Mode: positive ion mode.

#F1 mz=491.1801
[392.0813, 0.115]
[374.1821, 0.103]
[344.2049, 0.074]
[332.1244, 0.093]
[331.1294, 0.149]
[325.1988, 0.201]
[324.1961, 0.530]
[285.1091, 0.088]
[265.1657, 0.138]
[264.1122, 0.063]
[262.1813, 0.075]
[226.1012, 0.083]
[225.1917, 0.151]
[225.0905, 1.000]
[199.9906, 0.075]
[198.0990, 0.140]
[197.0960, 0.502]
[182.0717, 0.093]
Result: Ion formula probably C27H27N2O7+. Estimated probability 0.57. Eluted at 306 s.
Fragment ions: 197.0960: C14H13O+; 225.0905: C15H13O2+; 285.1091: C12H17N2O6+; 331.1294: C17H19N2O5+

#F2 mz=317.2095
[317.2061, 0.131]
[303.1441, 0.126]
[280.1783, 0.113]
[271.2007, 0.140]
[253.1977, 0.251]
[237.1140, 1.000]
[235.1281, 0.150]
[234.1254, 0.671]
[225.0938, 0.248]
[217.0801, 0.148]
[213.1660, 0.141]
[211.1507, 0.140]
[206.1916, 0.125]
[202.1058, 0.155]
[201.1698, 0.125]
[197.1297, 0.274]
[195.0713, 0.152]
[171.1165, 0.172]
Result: Ion formula probably C20H29O3+. This scan alone may not settle the call. Some main peaks are unassigned, so the spectrum may be mixed. Eluted at 309 s.

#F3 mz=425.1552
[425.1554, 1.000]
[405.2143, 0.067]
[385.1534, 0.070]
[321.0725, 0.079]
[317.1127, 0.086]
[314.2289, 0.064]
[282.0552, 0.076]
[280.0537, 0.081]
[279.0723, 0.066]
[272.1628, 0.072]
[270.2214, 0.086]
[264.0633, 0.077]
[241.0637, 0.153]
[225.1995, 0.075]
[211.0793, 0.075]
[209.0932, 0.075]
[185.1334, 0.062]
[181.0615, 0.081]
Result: Ion formula probably C22H26NaO7+. This scan alone may not settle the call. Eluted at 305 s.

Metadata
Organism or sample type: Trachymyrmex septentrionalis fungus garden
Acquired on: maXis
Study design: Fungus garden samples from the ant Trachymyrmex septentrionalis were collected at several sites and extracted for untargeted LC-MS/MS. The data serve as a test set for the Network Annotation Propagation tool, with no experimental comparison.
Method: C18 reversed phase, ESI, maXis Q-TOF
Material: fungus garden
Extract: dichloromethane/methanol
Study: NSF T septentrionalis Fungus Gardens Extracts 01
